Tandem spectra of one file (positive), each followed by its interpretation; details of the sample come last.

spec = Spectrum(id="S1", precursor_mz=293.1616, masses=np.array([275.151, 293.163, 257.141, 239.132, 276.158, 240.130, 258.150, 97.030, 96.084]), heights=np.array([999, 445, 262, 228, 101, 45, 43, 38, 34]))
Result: Neutral losses: H2O to 275.151, 2 H2O to 257.141. Formula candidates: C14H21N4O3+, score 0.16. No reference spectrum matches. Elutes at 7.0 min.

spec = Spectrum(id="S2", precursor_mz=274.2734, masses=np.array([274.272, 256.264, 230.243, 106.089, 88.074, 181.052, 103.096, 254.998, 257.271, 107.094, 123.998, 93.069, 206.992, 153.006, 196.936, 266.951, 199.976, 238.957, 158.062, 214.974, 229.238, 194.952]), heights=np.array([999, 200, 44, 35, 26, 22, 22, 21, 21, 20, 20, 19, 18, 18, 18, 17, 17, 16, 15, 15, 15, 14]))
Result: Likely formula C16H35NO2 ([M+H]+, ion C16H36NO2+). Confidence 0.81. Elutes at 5.3 min.
Structure candidates, most likely first: Palmitic acid, CCCCCCCCCCCCCCCC(=O)O as [M+NH4]+ (0.14); Lauryldiethanolamine, CCCCCCCCCCCCN(CCO)CCO as [M+H]+ (0.08); not listed (0.78)
Assigned peaks: 274.272 = precursor; 256.264 = C16H34NO+ loss of H2O

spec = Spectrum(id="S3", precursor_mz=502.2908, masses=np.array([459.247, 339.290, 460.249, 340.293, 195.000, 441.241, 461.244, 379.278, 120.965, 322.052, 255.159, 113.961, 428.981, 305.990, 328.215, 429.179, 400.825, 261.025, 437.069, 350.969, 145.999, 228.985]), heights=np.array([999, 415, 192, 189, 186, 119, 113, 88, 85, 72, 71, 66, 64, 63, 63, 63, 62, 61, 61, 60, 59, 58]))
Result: Likely the lipid LPE 18:1 (C23H46NO7P, [M+Na]+). A better scan would help confirm this. Confidence 0.71. Elutes at 6.7 min.
Assigned peaks: 459.247 = C21H41NaO7P+ loss of C2H5N; 339.290 = C21H39O3+; 255.159 = C14H23O4+

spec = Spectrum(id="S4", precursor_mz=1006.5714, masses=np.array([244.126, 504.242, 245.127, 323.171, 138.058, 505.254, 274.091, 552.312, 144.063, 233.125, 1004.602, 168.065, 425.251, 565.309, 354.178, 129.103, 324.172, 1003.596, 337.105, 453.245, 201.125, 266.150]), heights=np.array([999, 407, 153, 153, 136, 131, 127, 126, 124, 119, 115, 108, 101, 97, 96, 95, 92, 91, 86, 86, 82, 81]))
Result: Low-mass fragments fit 129.103 C6H13N2O+. No formula scored well. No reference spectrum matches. Elutes at 4.3 min.

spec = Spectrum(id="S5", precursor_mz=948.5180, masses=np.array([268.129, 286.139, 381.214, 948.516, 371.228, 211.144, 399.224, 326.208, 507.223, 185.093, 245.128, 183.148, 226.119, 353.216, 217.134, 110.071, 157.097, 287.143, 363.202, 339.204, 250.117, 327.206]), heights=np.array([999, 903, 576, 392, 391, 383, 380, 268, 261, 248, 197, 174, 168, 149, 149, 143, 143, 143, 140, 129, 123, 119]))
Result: Low-mass fragments fit 157.097 C7H13N2O2+, 110.071 C5H8N3+. No formula scored well. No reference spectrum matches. Elutes at 4.8 min.

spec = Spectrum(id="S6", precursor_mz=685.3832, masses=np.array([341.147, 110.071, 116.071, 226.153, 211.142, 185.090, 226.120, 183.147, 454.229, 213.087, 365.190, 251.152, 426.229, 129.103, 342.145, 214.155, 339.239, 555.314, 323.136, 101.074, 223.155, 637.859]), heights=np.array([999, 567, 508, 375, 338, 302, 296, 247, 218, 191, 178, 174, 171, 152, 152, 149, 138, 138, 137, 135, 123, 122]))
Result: Low-mass fragments fit 116.071 C5H10NO2+. No formula scored well. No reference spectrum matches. Elutes at 4.4 min.

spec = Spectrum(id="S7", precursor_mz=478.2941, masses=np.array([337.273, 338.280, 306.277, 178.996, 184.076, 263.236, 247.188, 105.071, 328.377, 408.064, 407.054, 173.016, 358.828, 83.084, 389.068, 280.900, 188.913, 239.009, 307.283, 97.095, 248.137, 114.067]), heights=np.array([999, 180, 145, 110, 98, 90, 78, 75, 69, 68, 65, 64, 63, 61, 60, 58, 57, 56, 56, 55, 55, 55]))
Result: Tentative composition C23H45NO7P+. Class: Glycerophospholipids. Confidence 0.80. Elutes at 6.2 min.
Assigned peaks: 338.280 = C17H41NO3P+; 337.273 = C21H37O3+; 306.277 = C20H36NO+; 263.236 = C18H31O+; 184.076 = C12H10NO+

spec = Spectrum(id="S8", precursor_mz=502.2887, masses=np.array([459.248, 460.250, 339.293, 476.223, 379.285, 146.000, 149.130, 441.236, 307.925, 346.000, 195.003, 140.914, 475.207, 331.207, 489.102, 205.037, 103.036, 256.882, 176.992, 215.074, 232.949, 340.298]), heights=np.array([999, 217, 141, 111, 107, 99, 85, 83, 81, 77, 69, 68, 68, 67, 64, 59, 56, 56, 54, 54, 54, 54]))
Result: Likely the lipid LPE 18:1 (C23H46NO7P, [M+Na]+). Confidence 0.76. Elutes at 6.7 min.
Assigned peaks: 459.248 = C21H41NaO7P+ loss of C2H5N; 441.236 = C21H39NaO6P+ loss of C2H7NO; 195.003 = C3H9NaO6P+; 176.992 = C3H7NaO5P+; 146.000 = C4H5NO3P+

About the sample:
Organism or sample type: Homo sapiens
Instrument: maXis
Method: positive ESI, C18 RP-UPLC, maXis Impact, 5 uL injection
Material: breast milk
Extract: methanol-water (4:1)
Clinical group: healthy
Keywords: breast milk, GNPS, SEED CMI
